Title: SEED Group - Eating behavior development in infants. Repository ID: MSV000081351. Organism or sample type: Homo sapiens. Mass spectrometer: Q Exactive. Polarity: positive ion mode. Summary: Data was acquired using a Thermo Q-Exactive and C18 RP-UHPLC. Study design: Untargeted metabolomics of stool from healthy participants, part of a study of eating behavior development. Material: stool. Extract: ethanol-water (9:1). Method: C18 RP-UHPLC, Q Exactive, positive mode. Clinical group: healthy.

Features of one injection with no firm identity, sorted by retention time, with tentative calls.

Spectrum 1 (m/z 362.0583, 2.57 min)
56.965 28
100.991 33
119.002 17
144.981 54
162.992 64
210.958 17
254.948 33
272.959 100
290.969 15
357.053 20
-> Likely calcium adduct ion: CaC12H20NO7S+.

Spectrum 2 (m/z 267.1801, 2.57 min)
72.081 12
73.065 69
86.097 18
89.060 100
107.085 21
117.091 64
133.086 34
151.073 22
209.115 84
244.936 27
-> Small ions: 117.091 C6H13O2+, 89.060 C4H9O2+, 86.097 C5H12N+, 73.065 C4H9O+, 72.081 C4H10N+. Often a marker: 89.060 (polyethylene glycol unit), 86.097 (leucine or isoleucine immonium); isomers are possible.

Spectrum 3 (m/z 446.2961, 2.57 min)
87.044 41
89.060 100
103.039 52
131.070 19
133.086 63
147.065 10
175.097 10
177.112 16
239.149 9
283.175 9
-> Likely formula C19H40O10 ([M+NH4]+, ion C19H44NO10+). Likely class: Organooxygen compounds.
Assigned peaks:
- 87.044: C4H7O2+
- 89.060: C4H9O2+
- 103.039: C4H7O3+
- 131.070: C6H11O3+
- 147.065: C6H11O4+
- 175.097: C8H15O4+
- 177.112: C8H17O4+
- 239.149: C10H23O6+
- 283.175: C12H27O7+
Structure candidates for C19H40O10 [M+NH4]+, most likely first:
- nonaethylene glycol monomethyl ether, COCCOCCOCCOCCOCCOCCOCCOCCOCCO (0.30)
- CC(O)COCCOCCOCCOCCOCCOCCOCCOCCO (0.03)
- not listed (0.67)

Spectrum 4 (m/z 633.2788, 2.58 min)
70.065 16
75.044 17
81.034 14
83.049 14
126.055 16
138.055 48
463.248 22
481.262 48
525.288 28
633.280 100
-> Candidate ion formulas, none certain: C35H41N2O9+ 0.25. Small ions: 138.055 C7H8NO2+, 126.055 C6H8NO2+, 83.049 C5H7O+, 81.034 C5H5O+, 75.044 C3H7O2+, 70.065 C4H8N+. Often a marker: 70.065 (proline immonium); isomers are possible.

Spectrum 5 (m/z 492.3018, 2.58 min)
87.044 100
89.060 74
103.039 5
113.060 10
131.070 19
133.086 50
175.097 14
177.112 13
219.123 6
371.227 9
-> Tentatively OCCOCCOCCOCCOCCOOCCOCCOCCOCCOCCO or a related isomer (C20H42O12, [M+NH4]+). Likely class: Organooxygen compounds.
Assigned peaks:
- 87.044: C4H7O2+
- 89.060: C4H9O2+
- 103.039: C4H7O3+
- 113.060: C6H9O2+
- 131.070: C6H11O3+
- 175.097: C8H15O4+
- 177.112: C8H17O4+
- 219.123: C10H19O5+
- 371.227: C16H35O9+
Structure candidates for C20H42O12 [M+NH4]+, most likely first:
- OCCOCCOCCOCCOCCOOCCOCCOCCOCCOCCO (0.19)
- not listed (0.81)

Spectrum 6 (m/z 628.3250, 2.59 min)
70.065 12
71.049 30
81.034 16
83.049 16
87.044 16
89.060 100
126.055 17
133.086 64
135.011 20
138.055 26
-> Small ions: 138.055 C7H8NO2+, 126.055 C6H8NO2+, 89.060 C4H9O2+, 87.044 C4H7O2+, 83.049 C5H7O+, 81.034 C5H5O+, 71.049 C4H7O+, 70.065 C4H8N+. Often a marker: 89.060 (polyethylene glycol unit); isomers are possible.

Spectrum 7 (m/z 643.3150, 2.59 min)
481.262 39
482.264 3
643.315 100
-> Tentative composition C26H52NaO16+. A better scan would help confirm this.
Assigned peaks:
- 481.262: C20H42NaO11+
- 643.315: C26H52NaO16+ (precursor)

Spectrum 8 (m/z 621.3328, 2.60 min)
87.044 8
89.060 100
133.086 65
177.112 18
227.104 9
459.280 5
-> Likely formula C26H52O16 ([M+H]+, ion C26H53O16+). Likely class: Organooxygen compounds.
Assigned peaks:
- 87.044: C4H7O2+
- 89.060: C4H9O2+
- 177.112: C8H17O4+
- 459.280: C20H43O11+
Structure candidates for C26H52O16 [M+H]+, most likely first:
- OCCOCCOCCOCCOCCOCCOCCOCCOCCOCCOC1OC(CO)C(O)C(O)C1O (in silico) (0.19)
- OCCOCCOCCOCCOCCOCCOCCOCCOCCOCCOCC1OC(O)C(O)C(O)C1O (0.03)
- not listed (0.78)

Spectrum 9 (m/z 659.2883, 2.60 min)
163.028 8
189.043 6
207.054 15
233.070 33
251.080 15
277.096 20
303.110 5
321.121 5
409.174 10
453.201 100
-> Tentative composition C26H52KO16+. This ion alone may not settle the call. Much of the strong signal is not assigned to this ion.

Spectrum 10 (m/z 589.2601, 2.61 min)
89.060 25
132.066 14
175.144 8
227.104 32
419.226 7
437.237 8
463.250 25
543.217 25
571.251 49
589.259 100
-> Losses from the precursor: H2O to 571.251, C2H6O to 543.217. Small ions: 132.066 C5H10NO3+, 89.060 C4H9O2+. Often a marker: 89.060 (polyethylene glycol unit); isomers are possible.

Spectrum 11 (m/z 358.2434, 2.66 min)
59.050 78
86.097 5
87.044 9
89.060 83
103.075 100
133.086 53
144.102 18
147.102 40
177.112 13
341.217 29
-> Likely COCCOCCOCCOCCOCCOCCOCCO (C15H32O8, [M+NH4]+). Likely class: Organooxygen compounds.
Assigned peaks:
- 59.050: C3H7O+
- 87.044: C4H7O2+
- 89.060: C4H9O2+
- 103.075: C5H11O2+
- 147.102: C7H15O3+
- 177.112: C8H17O4+
- 341.217: C15H33O8+ (NH3 lost)
Structure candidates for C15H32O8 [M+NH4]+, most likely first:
- COCCOCCOCCOCCOCCOCCOCCO (0.78)
- not listed (0.22)

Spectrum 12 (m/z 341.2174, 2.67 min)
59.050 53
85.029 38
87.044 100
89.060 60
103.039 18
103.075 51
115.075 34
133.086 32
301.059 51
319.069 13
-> [M+H]+ of C15H32O8; best candidate, uncertain: COCCOCCOCCOCCOCCOCCOCCO.
Assigned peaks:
- 59.050: C3H7O+
- 85.029: C4H5O2+
- 87.044: C4H7O2+
- 89.060: C4H9O2+
- 103.039: C4H7O3+
- 103.075: C5H11O2+
- 115.075: C6H11O2+
Structure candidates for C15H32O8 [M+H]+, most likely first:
- COCCOCCOCCOCCOCCOCCOCCO (0.58)
- not listed (0.42)

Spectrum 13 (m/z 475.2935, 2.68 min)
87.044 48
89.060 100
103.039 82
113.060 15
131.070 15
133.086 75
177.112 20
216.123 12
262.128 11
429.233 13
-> Small ions: 131.070 C6H11O3+, 113.060 C6H9O2+, 103.039 C4H7O3+, 89.060 C4H9O2+, 87.044 C4H7O2+. Often a marker: 89.060 (polyethylene glycol unit); isomers are possible.

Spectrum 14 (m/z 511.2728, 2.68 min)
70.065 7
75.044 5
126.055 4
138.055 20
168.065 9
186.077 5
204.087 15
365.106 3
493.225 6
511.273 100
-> Small ions: 168.065 C8H10NO3+, 138.055 C7H8NO2+, 126.055 C6H8NO2+, 75.044 C3H7O2+, 70.065 C4H8N+. Often a marker: 70.065 (proline immonium); isomers are possible.

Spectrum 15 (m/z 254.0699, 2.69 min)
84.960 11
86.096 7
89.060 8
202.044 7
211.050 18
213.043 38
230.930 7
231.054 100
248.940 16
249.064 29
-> Likely metal adduct ion.

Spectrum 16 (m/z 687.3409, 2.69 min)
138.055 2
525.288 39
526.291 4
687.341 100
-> Likely formula C28H56O17 ([M+Na]+, ion C28H56NaO17+).
Assigned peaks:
- 525.288: C22H46NaO12+
- 687.341: C28H56NaO17+ (precursor)
Structure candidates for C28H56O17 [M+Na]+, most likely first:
- OCCOCCOCCOCCOCCOCCOCCOCCOCCOCCOCCOC1OC(CO)C(O)C(O)C1O (in silico) (0.18)
- not listed (0.82)

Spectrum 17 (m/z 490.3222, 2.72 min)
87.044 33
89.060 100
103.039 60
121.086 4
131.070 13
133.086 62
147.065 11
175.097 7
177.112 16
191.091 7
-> [M+NH4]+ of C21H44O11; best candidate, uncertain: COCCOCCOCCOCCOCCOCCOCCOCCOCCOCCO. Likely class: Organooxygen compounds.
Assigned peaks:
- 87.044: C4H7O2+
- 89.060: C4H9O2+
- 103.039: C4H7O3+
- 121.086: C5H13O3+
- 131.070: C6H11O3+
- 147.065: C6H11O4+
- 175.097: C8H15O4+
- 177.112: C8H17O4+
- 191.091: C8H15O5+
Structure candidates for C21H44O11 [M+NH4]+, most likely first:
- COCCOCCOCCOCCOCCOCCOCCOCCOCCOCCO (0.53)
- not listed (0.47)

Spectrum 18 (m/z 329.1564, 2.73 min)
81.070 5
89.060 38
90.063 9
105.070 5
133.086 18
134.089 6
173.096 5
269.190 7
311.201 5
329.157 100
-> Small ions: 105.070 C8H9+, 89.060 C4H9O2+, 81.070 C6H9+. Often a marker: 89.060 (polyethylene glycol unit); isomers are possible.

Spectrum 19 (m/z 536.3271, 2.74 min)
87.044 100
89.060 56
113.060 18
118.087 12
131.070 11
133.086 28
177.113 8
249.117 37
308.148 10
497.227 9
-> Likely formula C22H46O13 ([M+NH4]+, ion C22H50NO13+).
Assigned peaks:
- 87.044: C4H7O2+
- 89.060: C4H9O2+
- 113.060: C6H9O2+
- 131.070: C6H11O3+
- 177.113: C8H17O4+

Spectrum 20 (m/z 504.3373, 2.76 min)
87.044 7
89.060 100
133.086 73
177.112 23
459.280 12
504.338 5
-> [M+NH4]+ of C22H46O11; best candidate, uncertain: CCOCCOCCOCCOCCOCCOCCOCCOCCOCCOCCO.
Assigned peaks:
- 87.044: C4H7O2+
- 89.060: C4H9O2+
- 177.112: C8H17O4+
- 459.280: C20H43O11+ (C2H7N lost)
- 504.338: C22H50NO11+ (precursor)
Structure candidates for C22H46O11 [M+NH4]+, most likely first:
- CCOCCOCCOCCOCCOCCOCCOCCOCCOCCOCCO (0.64)
- OCCOCCOCCOCCOCCCCOCCOCCOCCOCCOCCO (0.03)
- not listed (0.33)

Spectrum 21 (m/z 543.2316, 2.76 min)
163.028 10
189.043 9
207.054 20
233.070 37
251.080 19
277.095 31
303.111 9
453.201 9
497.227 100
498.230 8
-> Tentative composition C26H36N2NaO9+. This ion alone may not settle the call.
Assigned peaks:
- 189.043: C11H6N2Na+
- 233.070: C13H10N2NaO+
- 251.080: C13H12N2NaO2+
- 277.095: C15H14N2NaO2+
- 303.111: C17H16N2NaO2+
- 497.227: C25H34N2NaO7+ (CH2O2 lost)

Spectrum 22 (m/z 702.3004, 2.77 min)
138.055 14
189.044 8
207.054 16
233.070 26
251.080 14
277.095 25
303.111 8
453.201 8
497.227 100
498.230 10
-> Candidate ion formulas, none certain: C29H54NO14P2+ 0.14. Small ions: 138.055 C7H8NO2+.

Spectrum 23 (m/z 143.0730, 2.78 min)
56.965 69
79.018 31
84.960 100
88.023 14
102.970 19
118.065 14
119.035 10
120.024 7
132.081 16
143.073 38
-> Not annotated.

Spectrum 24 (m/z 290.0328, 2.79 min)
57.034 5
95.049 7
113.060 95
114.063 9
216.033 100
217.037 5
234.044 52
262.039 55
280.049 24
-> Likely calcium adduct ion: CaC12H12NO5+.

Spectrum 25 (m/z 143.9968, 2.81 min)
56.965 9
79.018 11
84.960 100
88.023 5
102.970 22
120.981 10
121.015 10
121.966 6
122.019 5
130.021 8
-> Likely inorganic or metal-containing ion.

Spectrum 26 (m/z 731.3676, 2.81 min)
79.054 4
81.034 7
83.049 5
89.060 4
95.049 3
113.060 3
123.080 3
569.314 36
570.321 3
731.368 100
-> Likely formula C30H60O18 ([M+Na]+, ion C30H60NaO18+). A better scan would help confirm this.
Assigned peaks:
- 79.054: C6H7+
- 81.034: C5H5O+
- 83.049: C5H7O+
- 89.060: C4H9O2+
- 95.049: C6H7O+
- 113.060: C6H9O2+
- 123.080: C8H11O+
- 569.314: C24H50NaO13+
- 731.368: C30H60NaO18+ (precursor)
Structure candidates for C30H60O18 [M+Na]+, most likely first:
- OCCOCCOCCOCCOCCOCCOCCOCCOCCOCCOCCOCCOC1OC(CO)C(O)C(O)C1O (in silico) (0.10)
- not listed (0.90)

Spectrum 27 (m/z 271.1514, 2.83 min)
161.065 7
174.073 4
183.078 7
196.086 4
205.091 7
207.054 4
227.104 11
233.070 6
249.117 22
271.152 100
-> Unknown.

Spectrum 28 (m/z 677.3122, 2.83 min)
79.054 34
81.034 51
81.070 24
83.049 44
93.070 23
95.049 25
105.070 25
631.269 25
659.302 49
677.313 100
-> Candidate ion formulas, none certain: C30H49N2O15+ 0.43. Losses from the precursor: H2O to 659.302, C2H6O to 631.269. Small ions: 105.070 C8H9+, 95.049 C6H7O+, 93.070 C7H9+, 83.049 C5H7O+, 81.070 C6H9+, 81.034 C5H5O+, 79.054 C6H7+.

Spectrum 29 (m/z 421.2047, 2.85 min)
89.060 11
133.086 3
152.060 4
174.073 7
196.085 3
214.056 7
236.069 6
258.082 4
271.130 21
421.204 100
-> Likely formula C17H34O10 ([M+Na]+, ion C17H34NaO10+). This ion alone may not settle the call.
Assigned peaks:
- 89.060: C4H9O2+
- 421.204: C17H34NaO10+ (precursor)

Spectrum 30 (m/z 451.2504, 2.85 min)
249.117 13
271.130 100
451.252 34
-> Tentative composition C19H40NaO10+. This ion alone may not settle the call. Much of the strong signal is not assigned to this ion.

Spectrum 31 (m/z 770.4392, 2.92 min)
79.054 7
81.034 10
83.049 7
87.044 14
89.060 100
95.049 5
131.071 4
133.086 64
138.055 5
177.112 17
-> Small ions: 89.060 C4H9O2+, 87.044 C4H7O2+, 83.049 C5H7O+, 81.034 C5H5O+, 79.054 C6H7+. Often a marker: 89.060 (polyethylene glycol unit); isomers are possible.

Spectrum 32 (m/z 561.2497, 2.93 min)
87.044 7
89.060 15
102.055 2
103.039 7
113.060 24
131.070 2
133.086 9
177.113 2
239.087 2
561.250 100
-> Candidate ion formulas, none certain: C21H41N2O15+ 0.79. Assuming C21H41N2O15+: peaks explained: 239.087 C7H15N2O7+, 177.113 C8H17O4+, 131.070 C6H11O3+, 113.060 C6H9O2+, 103.039 C4H7O3+, 102.055 C4H8NO2+, 89.060 C4H9O2+, 87.044 C4H7O2+.

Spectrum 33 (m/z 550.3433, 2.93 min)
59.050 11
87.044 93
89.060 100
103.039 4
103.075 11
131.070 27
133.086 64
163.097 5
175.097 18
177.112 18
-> Likely formula C23H48O13 ([M+NH4]+, ion C23H52NO13+).
Assigned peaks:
- 59.050: C3H7O+
- 87.044: C4H7O2+
- 89.060: C4H9O2+
- 103.039: C4H7O3+
- 103.075: C5H11O2+
- 131.070: C6H11O3+
- 163.097: C7H15O4+
- 175.097: C8H15O4+
- 177.112: C8H17O4+

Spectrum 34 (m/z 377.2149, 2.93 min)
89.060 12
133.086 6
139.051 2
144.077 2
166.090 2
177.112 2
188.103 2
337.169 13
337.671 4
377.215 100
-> Composition C16H34NaO8+; not identified further. Likely class: Organooxygen compounds. This ion alone may not settle the call.
Assigned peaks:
- 89.060: C4H9O2+
- 177.112: C8H17O4+
- 377.215: C16H34NaO8+ (precursor)
